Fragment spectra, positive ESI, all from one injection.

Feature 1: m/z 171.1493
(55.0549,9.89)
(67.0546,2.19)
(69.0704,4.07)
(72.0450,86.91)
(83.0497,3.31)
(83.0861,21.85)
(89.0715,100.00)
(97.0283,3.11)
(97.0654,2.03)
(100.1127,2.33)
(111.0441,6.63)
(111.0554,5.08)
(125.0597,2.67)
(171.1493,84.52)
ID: Likely formula C9H18N2O ([M+H]+, ion C9H19N2O+). Eluted at 37 s.
Chance of each structure for C9H18N2O [M+H]+: 3-Cyclohexyl-1,1-dimethylurea, CN(C)C(=O)NC1CCCCC1: 14%; other: 86%
Peak formulas, by exact mass: 55.0549 C4H7+; 69.0704 C5H9+; 72.0450 C3H6NO+ (loss of C6H13N); 83.0861 C6H11+ (loss of C3H8N2O); 89.0715 C3H9N2O+ (loss of C6H10); 171.1493 C9H19N2O+ (precursor)

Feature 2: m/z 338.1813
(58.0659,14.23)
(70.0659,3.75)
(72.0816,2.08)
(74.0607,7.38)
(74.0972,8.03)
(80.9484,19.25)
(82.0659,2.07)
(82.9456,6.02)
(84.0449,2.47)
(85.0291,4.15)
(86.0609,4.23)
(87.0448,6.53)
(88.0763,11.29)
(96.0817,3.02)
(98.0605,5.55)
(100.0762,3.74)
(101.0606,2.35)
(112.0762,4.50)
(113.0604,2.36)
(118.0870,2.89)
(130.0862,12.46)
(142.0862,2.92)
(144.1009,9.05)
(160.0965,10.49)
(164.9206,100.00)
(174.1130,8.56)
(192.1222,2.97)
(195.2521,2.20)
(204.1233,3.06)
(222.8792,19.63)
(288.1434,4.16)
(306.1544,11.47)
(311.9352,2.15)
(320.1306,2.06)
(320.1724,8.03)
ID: Likely formula C14H27NO8 ([M+H]+, ion C14H28NO8+). Much of the strong signal is not assigned to this ion. Eluted at 40 s.

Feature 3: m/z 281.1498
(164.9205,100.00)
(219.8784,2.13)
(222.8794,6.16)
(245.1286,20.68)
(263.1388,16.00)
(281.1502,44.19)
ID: The ion is C14H21N2O4+. A better scan would help confirm this. Much of the strong signal is not assigned to this ion. Eluted at 40 s.

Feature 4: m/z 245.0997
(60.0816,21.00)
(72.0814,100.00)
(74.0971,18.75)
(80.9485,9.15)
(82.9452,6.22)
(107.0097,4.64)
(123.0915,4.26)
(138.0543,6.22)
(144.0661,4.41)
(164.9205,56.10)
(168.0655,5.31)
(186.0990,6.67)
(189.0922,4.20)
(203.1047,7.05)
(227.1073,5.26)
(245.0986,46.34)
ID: By mass alone: 168.0655 C8H10NO3+, 74.0971 C4H12N+, 72.0814 C4H10N+. Eluted at 41 s.

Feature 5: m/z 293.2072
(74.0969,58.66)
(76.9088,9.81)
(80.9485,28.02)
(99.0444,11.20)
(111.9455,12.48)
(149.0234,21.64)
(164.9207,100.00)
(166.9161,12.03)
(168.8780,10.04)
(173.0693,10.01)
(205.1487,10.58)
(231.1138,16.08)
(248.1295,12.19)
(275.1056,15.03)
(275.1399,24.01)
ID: By mass alone: 99.0444 C5H7O2+, 74.0969 C4H12N+. Eluted at 42 s.

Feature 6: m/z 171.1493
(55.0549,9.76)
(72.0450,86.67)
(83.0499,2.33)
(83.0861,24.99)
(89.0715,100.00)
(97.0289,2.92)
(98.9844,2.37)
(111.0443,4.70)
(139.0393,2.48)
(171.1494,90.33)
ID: Likely formula C9H18N2O ([M+H]+, ion C9H19N2O+). Eluted at 43 s.
Chance of each structure for C9H18N2O [M+H]+: 3-Cyclohexyl-1,1-dimethylurea, CN(C)C(=O)NC1CCCCC1: 14%; other: 86%
Peak formulas, by exact mass: 55.0549 C4H7+; 72.0450 C3H6NO+ (loss of C6H13N); 83.0861 C6H11+ (loss of C3H8N2O); 89.0715 C3H9N2O+ (loss of C6H10); 171.1494 C9H19N2O+ (precursor)

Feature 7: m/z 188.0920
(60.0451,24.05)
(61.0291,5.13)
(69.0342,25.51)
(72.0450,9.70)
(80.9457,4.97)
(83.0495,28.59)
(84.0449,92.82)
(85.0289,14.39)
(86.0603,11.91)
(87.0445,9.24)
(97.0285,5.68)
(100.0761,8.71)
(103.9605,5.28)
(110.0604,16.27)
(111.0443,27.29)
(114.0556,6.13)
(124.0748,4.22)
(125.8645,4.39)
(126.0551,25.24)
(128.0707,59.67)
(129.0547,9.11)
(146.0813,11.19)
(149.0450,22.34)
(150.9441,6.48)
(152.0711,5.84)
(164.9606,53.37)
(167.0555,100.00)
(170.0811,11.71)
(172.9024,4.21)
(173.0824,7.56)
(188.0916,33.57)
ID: The ion is C8H14NO4+. Likely class: Organooxygen compounds. Eluted at 47 s.
Chance of each structure for C8H15NO5 [M+H-H2O]+: 2-(Acetylamino)-2,6-Dideoxy-Alpha-Galactopyranose, CC(=O)NC1C(O)OC(C)C(O)C1O: 30%; 3-acetamido-3,6-dideoxy-glucose, CC(=O)NC1C(O)C(C)OC(O)C1O: 17%; other: 53%
Peak formulas, by exact mass: 60.0451 C2H6NO+; 61.0291 C2H5O2+; 69.0342 C4H5O+; 72.0450 C3H6NO+; 83.0495 C5H7O+; 84.0449 C4H6NO+; 85.0289 C4H5O2+; 86.0603 C4H8NO+; 87.0445 C4H7O2+; 97.0285 C5H5O2+ (loss of C3H9NO2); 100.0761 C5H10NO+ (loss of C3H4O3); 110.0604 C6H8NO+ (loss of C2H6O3); 111.0443 C6H7O2+ (loss of C2H7NO2); 114.0556 C5H8NO2+ (loss of C3H6O2); 126.0551 C6H8NO2+ (loss of C2H6O2); 128.0707 C6H10NO2+ (loss of C2H4O2); 129.0547 C6H9O3+ (loss of C2H5NO); 146.0813 C6H12NO3+ (loss of C2H2O); 152.0711 C8H10NO2+ (loss of 2 H2O); 170.0811 C8H12NO3+ (loss of H2O); 188.0916 C8H14NO4+ (precursor)

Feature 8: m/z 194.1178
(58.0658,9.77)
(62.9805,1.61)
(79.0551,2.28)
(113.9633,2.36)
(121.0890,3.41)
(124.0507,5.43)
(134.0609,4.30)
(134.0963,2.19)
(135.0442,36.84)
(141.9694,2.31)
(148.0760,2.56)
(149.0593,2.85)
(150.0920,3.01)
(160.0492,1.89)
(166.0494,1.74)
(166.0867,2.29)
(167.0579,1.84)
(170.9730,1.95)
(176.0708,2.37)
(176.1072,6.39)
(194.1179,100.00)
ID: Likely formula C11H15NO2 ([M+H]+, ion C11H16NO2+). Eluted at 53 s.
Chance of each structure for C11H15NO2 [M+H]+: 1,3-Benzodioxolylbutanamine, CCC(N)Cc1ccc2c(c1)OCO2: 14%; other: 86%
Peak formulas, by exact mass: 58.0658 C3H8N+; 79.0551 C6H7+; 134.0609 C8H8NO+ (loss of C3H8O); 134.0963 C9H12N+ (loss of C2H4O2); 135.0442 C8H7O2+ (loss of C3H9N); 148.0760 C9H10NO+ (loss of C2H6O); 149.0593 C9H9O2+ (loss of C2H7N); 150.0920 C9H12NO+ (loss of C2H4O); 166.0867 C9H12NO2+ (loss of C2H4); 176.1072 C11H14NO+ (loss of H2O); 194.1179 C11H16NO2+ (precursor)

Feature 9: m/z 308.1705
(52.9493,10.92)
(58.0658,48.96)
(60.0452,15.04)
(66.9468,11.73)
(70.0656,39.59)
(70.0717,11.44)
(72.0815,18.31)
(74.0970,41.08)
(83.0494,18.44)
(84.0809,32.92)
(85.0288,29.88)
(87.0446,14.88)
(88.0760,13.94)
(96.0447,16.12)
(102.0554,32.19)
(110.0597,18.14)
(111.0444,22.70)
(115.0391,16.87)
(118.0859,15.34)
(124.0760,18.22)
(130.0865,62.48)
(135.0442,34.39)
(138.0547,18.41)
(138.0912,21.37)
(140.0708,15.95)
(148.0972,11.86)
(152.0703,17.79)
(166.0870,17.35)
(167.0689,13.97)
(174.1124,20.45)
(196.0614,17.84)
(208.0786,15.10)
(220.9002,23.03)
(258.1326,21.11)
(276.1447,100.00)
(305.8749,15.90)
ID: Ion formula probably C13H26NO7+. Eluted at 53 s.
Peak formulas, by exact mass: 58.0658 C3H8N+; 60.0452 C2H6NO+; 70.0656 C4H8N+; 72.0815 C4H10N+; 74.0970 C4H12N+; 83.0494 C5H7O+; 84.0809 C5H10N+; 85.0288 C4H5O2+; 87.0446 C4H7O2+; 88.0760 C4H10NO+; 96.0447 C5H6NO+; 102.0554 C4H8NO2+; 110.0597 C6H8NO+; 111.0444 C6H7O2+; 115.0391 C5H7O3+; 118.0859 C5H12NO2+; 124.0760 C7H10NO+; 130.0865 C6H12NO2+; 135.0442 C8H7O2+; 138.0547 C7H8NO2+; 138.0912 C8H12NO+; 140.0708 C7H10NO2+; 148.0972 C6H14NO3+; 152.0703 C8H10NO2+; 166.0870 C9H12NO2+; 174.1124 C8H16NO3+; 276.1447 C12H22NO6+ (loss of CH4O)

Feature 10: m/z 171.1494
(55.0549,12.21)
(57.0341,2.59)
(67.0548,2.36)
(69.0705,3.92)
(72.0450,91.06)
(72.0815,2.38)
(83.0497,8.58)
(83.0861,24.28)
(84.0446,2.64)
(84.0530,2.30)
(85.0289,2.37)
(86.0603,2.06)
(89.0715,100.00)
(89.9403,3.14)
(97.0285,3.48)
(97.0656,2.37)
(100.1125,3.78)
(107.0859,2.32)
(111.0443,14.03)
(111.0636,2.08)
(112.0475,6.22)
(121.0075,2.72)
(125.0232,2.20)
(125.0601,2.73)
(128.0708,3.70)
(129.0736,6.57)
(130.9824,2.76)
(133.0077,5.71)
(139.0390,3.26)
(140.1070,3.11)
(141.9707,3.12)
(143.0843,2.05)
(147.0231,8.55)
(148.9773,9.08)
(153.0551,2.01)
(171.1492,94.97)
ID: Tentatively 3-Cyclohexyl-1,1-dimethylurea, CN(C)C(=O)NC1CCCCC1 (C9H18N2O, [M+H]+). Eluted at 54 s.
Chance of each structure for C9H18N2O [M+H]+: 3-Cyclohexyl-1,1-dimethylurea, CN(C)C(=O)NC1CCCCC1: 63%; other: 37%
Peak formulas, by exact mass: 55.0549 C4H7+; 72.0450 C3H6NO+ (loss of C6H13N); 83.0497 C5H7O+ (loss of C4H12N2); 83.0861 C6H11+ (loss of C3H8N2O); 89.0715 C3H9N2O+ (loss of C6H10); 171.1492 C9H19N2O+ (precursor)

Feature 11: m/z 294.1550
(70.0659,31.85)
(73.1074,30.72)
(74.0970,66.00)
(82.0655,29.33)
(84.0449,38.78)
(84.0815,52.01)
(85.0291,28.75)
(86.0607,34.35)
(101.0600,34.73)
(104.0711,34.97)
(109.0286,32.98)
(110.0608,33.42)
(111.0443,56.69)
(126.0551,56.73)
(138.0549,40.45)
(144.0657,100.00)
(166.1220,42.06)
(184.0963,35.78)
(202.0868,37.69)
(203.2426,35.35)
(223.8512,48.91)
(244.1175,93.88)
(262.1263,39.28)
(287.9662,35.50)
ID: Ion formula probably C12H24NO7+. A better scan would help confirm this. Eluted at 58 s.
Chance of each structure for C12H23NO7 [M+H]+: CC(=O)NC1C(OCCCCO)OC(CO)C(O)C1O: 13%; COC1OC(C)C(NC(=O)C(O)CCO)C(O)C1OC: 7%; CCOCCOC1OC(CO)C(O)C(O)C1NC(C)=O: 5%; other: 75%
Peak formulas, by exact mass: 70.0659 C4H8N+; 74.0970 C4H12N+; 82.0655 C5H8N+; 84.0449 C4H6NO+; 84.0815 C5H10N+; 85.0291 C4H5O2+; 86.0607 C4H8NO+; 101.0600 C5H9O2+; 104.0711 C4H10NO2+; 109.0286 C6H5O2+; 110.0608 C6H8NO+; 111.0443 C6H7O2+; 126.0551 C6H8NO2+; 138.0549 C7H8NO2+; 144.0657 C6H10NO3+

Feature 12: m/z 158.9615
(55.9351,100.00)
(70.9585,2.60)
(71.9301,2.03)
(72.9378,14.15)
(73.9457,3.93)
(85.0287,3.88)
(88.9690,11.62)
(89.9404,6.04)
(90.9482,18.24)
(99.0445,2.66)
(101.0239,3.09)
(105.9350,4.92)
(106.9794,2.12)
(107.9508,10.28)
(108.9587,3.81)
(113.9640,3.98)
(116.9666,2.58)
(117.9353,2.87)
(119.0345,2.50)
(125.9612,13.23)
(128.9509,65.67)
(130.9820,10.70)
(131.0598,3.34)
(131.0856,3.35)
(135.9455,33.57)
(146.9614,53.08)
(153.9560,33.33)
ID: Reads as inorganic or metal-containing ion. Eluted at 58 s.

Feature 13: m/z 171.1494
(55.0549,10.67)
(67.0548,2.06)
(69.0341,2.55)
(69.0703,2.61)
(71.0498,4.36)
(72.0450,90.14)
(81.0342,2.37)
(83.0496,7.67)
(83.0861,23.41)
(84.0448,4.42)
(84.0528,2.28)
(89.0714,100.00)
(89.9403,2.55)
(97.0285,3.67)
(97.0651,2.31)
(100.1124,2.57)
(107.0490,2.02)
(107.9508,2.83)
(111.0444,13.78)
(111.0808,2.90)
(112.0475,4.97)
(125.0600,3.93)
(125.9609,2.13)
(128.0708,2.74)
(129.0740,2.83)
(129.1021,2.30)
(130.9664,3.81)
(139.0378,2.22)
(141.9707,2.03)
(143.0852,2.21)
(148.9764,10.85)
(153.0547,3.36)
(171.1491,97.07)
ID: Likely formula C9H18N2O ([M+H]+, ion C9H19N2O+). Eluted at 60 s.
Chance of each structure for C9H18N2O [M+H]+: 3-Cyclohexyl-1,1-dimethylurea, CN(C)C(=O)NC1CCCCC1: 13%; other: 87%
Peak formulas, by exact mass: 55.0549 C4H7+; 71.0498 C4H7O+; 72.0450 C3H6NO+ (loss of C6H13N); 83.0496 C5H7O+ (loss of C4H12N2); 83.0861 C6H11+ (loss of C3H8N2O); 84.0448 C4H6NO+ (loss of C5H13N); 89.0714 C3H9N2O+ (loss of C6H10); 171.1491 C9H19N2O+ (precursor)

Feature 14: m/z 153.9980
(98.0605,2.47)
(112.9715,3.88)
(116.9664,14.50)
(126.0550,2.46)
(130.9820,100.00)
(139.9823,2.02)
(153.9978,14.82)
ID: Reads as inorganic or metal-containing ion. Eluted at 60 s.

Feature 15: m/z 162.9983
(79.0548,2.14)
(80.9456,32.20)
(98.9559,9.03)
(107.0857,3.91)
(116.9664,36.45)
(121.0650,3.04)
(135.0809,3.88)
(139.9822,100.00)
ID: Reads as inorganic or metal-containing ion. Eluted at 60 s.

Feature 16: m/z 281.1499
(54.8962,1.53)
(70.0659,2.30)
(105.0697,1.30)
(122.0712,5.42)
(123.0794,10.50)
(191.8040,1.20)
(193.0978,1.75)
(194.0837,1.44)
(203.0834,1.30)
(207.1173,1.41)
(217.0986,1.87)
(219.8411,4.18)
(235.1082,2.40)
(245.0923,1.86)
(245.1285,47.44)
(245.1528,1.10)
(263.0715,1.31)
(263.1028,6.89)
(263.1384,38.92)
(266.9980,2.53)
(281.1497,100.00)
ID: The ion is C14H21N2O4+. Eluted at 61 s.

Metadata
Source given for the study: environmental samples
Mass spectrometer: Q Exactive HF
Preparation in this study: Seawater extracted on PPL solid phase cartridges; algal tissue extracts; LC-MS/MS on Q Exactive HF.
Run details: setting: kelp forest site 1; material: seawater dissolved organic matter; extract: PPL solid phase extraction; water position: Mid_water
Data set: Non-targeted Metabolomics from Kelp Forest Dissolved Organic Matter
